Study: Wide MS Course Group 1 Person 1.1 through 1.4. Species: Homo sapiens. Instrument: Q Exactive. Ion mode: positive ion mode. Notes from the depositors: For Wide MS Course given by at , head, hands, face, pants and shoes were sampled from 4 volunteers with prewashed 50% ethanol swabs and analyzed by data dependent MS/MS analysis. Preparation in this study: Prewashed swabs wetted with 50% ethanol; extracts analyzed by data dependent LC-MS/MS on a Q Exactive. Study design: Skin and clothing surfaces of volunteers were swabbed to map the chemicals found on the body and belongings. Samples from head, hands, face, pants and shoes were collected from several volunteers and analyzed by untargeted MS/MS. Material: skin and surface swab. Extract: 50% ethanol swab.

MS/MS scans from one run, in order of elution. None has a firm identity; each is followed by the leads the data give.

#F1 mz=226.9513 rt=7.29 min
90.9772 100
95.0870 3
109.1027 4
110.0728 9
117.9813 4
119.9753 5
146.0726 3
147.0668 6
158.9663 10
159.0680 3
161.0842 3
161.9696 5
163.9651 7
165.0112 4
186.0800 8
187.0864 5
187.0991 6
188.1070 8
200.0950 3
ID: Reads as salt cluster ion (C3H3O6Na4+).

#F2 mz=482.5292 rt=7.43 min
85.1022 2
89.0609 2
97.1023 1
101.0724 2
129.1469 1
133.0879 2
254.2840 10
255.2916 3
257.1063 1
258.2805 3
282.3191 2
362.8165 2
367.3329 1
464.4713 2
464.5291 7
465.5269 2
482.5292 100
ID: Best ion formula, uncertain: C32H68NO+. A better scan would help confirm this.

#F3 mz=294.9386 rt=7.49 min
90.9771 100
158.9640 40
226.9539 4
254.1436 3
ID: Likely inorganic or metal-containing ion.

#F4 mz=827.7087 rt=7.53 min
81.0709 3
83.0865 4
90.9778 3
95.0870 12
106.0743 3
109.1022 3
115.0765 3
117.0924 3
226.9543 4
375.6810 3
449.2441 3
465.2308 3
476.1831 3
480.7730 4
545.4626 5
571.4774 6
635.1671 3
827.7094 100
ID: Best ion formula, uncertain: C51H96NaO6+.

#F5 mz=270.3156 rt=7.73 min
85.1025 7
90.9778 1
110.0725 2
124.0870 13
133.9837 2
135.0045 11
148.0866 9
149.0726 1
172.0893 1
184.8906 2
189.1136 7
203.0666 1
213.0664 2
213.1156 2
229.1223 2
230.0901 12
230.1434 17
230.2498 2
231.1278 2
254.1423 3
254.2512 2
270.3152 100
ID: Best ion formula, uncertain: C18H40N+.

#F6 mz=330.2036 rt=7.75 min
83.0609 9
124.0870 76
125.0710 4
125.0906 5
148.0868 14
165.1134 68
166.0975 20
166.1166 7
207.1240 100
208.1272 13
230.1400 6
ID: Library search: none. Ranked ion formulas (unconfirmed): C16H24N7O+, score 0.12. Small ions: 166.0975 C8H12N3O+, 124.0870 C6H10N3+, 83.0609 C4H7N2+.

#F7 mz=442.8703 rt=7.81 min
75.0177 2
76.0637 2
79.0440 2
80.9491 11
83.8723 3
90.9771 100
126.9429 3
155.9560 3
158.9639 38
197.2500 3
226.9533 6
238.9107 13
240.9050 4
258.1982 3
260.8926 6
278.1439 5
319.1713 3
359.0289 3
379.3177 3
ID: Likely inorganic or metal-containing ion.

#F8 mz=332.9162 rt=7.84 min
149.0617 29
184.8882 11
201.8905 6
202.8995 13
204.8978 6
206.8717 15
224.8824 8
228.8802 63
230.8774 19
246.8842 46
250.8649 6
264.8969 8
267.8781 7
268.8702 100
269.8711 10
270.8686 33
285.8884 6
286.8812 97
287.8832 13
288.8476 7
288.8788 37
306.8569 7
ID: Likely inorganic or metal-containing ion.

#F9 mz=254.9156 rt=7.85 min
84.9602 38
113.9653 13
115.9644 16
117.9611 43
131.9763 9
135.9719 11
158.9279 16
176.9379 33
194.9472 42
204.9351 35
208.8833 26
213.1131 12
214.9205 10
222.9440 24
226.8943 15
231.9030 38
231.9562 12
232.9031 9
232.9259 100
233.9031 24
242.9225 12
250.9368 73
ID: Likely inorganic or metal-containing ion.

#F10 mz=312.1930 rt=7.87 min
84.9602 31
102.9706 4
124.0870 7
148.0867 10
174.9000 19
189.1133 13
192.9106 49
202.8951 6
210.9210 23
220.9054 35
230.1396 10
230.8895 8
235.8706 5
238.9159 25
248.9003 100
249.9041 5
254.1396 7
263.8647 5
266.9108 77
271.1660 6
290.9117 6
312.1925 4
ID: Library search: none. No formula scored well. Small ions: 148.0867 C8H10N3+, 124.0870 C6H10N3+.

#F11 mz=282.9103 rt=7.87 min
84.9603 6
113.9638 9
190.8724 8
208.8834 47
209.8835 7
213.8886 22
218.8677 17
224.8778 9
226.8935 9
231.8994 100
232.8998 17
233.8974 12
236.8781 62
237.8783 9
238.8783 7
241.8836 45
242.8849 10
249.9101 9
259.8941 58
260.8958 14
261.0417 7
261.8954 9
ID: Likely inorganic or metal-containing ion.

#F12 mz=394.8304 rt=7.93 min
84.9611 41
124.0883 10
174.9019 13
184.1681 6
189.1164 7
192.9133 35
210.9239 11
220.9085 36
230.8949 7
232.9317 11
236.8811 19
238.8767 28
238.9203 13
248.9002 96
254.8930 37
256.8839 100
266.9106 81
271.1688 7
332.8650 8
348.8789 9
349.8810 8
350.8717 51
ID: Likely inorganic or metal-containing ion.

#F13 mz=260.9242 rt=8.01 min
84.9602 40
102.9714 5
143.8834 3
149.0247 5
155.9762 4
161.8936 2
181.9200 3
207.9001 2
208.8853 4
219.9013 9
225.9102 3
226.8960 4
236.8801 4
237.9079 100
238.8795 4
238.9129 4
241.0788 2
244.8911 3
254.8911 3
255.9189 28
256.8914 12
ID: Likely inorganic or metal-containing ion.

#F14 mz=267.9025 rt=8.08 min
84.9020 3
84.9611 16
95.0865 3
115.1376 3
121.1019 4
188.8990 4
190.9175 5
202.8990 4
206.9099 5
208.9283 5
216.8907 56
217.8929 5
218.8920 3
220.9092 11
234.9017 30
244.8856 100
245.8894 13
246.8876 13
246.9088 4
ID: Likely inorganic or metal-containing ion.

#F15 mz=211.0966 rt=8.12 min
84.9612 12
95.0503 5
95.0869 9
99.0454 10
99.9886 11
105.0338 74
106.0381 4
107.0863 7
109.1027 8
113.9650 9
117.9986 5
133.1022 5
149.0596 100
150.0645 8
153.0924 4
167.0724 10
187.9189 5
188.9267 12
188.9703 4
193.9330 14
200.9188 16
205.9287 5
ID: C11H15O4+; most likely C11H14O4 as [M+H]+. No structure assigned.
Possible structures for C11H14O4 [M+H]+ (probability): 2-(2-Hydroxyethoxy)ethyl benzoate, O=C(OCCOCCO)c1ccccc1, p=19%; 3-(2,3-dihydro-1,4-benzodioxin-6-yl)propane-1,1-diol, OC(O)CCc1ccc2c(c1)OCCO2, p=4%; not listed, p=77%
Peaks: 149.0596: C9H9O2+ (loss of C2H6O2); 133.1022: C10H13+ (loss of CH2O4); 107.0863: C8H11+ (loss of C3H4O4); 105.0338: C7H5O+ (loss of C4H10O3)

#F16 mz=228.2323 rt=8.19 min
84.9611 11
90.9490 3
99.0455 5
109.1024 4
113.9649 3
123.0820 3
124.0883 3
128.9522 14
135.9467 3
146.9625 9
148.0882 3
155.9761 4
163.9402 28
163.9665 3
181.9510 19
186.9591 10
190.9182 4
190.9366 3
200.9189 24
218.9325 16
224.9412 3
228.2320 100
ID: Likely inorganic or metal-containing ion. A better scan would help confirm this.

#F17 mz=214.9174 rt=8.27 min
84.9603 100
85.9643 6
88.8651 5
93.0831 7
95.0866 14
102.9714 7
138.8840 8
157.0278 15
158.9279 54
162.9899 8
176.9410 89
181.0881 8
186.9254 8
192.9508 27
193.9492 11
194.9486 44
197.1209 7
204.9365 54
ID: Likely inorganic or metal-containing ion.

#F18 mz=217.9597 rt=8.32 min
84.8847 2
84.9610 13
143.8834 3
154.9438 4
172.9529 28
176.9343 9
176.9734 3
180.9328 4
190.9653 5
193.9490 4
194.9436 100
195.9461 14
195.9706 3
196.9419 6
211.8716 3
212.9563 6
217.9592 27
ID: Likely inorganic or metal-containing ion.

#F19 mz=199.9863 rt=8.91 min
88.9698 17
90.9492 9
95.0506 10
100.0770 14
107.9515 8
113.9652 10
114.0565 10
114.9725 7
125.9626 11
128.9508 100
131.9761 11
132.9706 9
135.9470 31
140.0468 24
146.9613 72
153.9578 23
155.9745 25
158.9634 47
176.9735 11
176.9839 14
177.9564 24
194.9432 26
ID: Likely inorganic or metal-containing ion.

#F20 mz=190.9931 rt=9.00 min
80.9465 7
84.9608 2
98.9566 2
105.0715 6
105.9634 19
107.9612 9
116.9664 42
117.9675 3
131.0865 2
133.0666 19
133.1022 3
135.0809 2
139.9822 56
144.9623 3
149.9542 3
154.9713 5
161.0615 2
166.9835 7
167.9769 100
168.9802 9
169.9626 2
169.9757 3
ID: Likely inorganic or metal-containing ion.
